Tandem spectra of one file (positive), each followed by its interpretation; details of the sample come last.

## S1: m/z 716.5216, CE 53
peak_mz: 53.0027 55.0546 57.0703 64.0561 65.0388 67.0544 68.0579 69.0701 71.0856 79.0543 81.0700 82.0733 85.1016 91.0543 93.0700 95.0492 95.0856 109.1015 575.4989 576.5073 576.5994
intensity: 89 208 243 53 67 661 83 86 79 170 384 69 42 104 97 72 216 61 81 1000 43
Tentative composition C39H75NO8P+. Confidence 0.80. RT 406 s.
Fragment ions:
  53.0027 C3HO+
  55.0546 C4H7+
  57.0703 C4H9+
  65.0388 C5H5+
  67.0544 C5H7+
  69.0701 C5H9+
  71.0856 C5H11+
  79.0543 C6H7+
  81.0700 C6H9+
  85.1016 C6H13+
  91.0543 C7H7+
  93.0700 C7H9+
  95.0492 C6H7O+
  95.0856 C7H11+
  109.1015 C8H13+

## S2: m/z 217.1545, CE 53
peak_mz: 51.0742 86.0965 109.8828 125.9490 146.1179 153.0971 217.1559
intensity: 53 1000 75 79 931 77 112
Tentative composition C10H21N2O3+. Likely class: Carboxylic acids and derivatives. Confidence 0.71. RT 406 s.
Fragment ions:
  86.0965 C5H12N+
  146.1179 C7H16NO2+ (C3H5NO lost)
  217.1559 precursor

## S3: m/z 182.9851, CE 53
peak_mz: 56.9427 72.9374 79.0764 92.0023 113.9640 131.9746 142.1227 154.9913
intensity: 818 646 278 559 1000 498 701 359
Likely inorganic or metal-containing ion. Confidence 0.80. RT 420 s.

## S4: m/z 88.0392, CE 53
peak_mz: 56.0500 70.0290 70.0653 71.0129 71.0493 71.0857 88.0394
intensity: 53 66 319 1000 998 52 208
The ion is C3H6NO2+. This scan alone may not settle the call. The spectrum may be mixed. RT 423 s.

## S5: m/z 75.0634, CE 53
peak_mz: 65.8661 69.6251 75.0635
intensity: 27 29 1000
The ion is C3H8NO+. What was isolated is the M+1 isotope of that ion. RT 425 s.

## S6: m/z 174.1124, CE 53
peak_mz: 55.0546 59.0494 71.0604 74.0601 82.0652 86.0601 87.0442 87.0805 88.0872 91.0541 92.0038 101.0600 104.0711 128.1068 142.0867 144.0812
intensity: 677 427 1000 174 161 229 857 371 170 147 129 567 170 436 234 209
The ion is C8H16NO3+. Confidence 0.99. The spectrum may be mixed. RT 429 s.
Fragment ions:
  55.0546 C4H7+
  59.0494 C3H7O+
  74.0601 C3H8NO+
  82.0652 C5H8N+ (C3H8O3 lost)
  86.0601 C4H8NO+ (C4H8O2 lost)
  87.0442 C4H7O2+ (C4H9NO lost)
  87.0805 C5H11O+ (C3H5NO2 lost)
  91.0541 C7H7+ (CH9NO3 lost)
  101.0600 C5H9O2+ (C3H7NO lost)
  104.0711 C4H10NO2+ (C4H6O lost)
  128.1068 C7H14NO+ (CH2O2 lost)
  142.0867 C7H12NO2+ (CH4O lost)

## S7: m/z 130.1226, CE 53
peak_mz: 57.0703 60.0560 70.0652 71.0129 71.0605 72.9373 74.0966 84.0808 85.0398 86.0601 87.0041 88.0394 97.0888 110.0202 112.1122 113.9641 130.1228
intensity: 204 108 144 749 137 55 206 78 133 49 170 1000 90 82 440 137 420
Likely formula C7H15NO ([M+H]+, ion C7H16NO+). The spectrum may be mixed. RT 436 s.

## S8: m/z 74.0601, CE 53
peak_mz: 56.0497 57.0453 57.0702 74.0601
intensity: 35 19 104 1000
Likely formula C3H7NO ([M+H]+, ion C3H8NO+). The spectrum may be mixed. RT 445 s.

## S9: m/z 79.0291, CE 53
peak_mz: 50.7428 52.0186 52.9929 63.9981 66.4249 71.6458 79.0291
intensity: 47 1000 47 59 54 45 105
Likely formula C4H2N2 ([M+H]+, ion C4H3N2+). Confidence 0.83. RT 454 s.
Fragment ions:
  52.0186 C3H2N+ (HCN lost)
  79.0291 precursor

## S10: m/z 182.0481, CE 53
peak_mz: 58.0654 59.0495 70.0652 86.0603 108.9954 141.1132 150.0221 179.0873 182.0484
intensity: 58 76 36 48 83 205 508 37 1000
Likely formula C5H11NO4S ([M+H]+, ion C5H12NO4S+). Confidence 0.72. RT 455 s.
Fragment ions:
  58.0654 C3H8N+
  59.0495 C3H7O+
  70.0652 C4H8N+
  86.0603 C4H8NO+ (CH4O3S lost)
  108.9954 C2H5O3S+ (C3H7NO lost)
  150.0221 C4H8NO3S+ (CH4O lost)
  182.0484 precursor
Possible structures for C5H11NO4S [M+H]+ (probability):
  0.14 COC(C)=NCCS(=O)(=O)O (in silico)
  0.86 not listed

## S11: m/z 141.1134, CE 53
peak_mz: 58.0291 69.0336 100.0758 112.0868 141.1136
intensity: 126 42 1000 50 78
The ion is C6H13N4+. RT 455 s.

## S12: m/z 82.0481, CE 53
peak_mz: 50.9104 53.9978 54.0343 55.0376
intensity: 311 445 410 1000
The ion is C4H5N2+. What was isolated is the M+1 isotope of that ion. RT 471 s.

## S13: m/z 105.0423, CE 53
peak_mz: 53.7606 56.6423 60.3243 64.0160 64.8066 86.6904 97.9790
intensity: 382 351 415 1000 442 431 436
The ion is C4H6N2Na+. Another ion of the same compound would help confirm this. Much of the strong signal is not assigned to this ion. RT 478 s.

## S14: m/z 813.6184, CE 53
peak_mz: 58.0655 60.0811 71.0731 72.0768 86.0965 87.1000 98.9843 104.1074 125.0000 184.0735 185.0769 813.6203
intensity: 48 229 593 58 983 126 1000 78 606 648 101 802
Probably PC 38:3, C46H86NO8P, as [M+H]+. What was isolated is the M+1 isotope of that ion. Confidence 0.70. RT 494 s.

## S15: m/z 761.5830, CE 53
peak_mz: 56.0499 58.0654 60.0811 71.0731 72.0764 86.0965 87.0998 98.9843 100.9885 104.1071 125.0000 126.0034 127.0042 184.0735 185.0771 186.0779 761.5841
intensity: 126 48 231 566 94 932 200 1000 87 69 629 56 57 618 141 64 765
By mass alone: 104.1071 C5H14NO+, 86.0965 C5H12N+, 60.0811 C3H10N+, 56.0499 C3H6N+. RT 494 s.

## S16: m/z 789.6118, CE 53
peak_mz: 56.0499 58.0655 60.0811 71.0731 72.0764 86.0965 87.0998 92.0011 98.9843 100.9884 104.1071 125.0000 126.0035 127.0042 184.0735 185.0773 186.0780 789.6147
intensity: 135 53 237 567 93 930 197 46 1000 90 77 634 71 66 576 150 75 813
Tentative composition C43H86N2O8P+. RT 494 s.
Fragment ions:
  56.0499 C3H6N+
  58.0655 C3H8N+
  60.0811 C3H10N+
  86.0965 C5H12N+
  98.9843 H4O4P+
  104.1071 C5H14NO+
  125.0000 C2H6O4P+
  184.0735 C5H15NO4P+
  789.6147 precursor

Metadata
Mass spectrometer: Thermo Q Exactive Orbitrap
Run type: pooled QC
Run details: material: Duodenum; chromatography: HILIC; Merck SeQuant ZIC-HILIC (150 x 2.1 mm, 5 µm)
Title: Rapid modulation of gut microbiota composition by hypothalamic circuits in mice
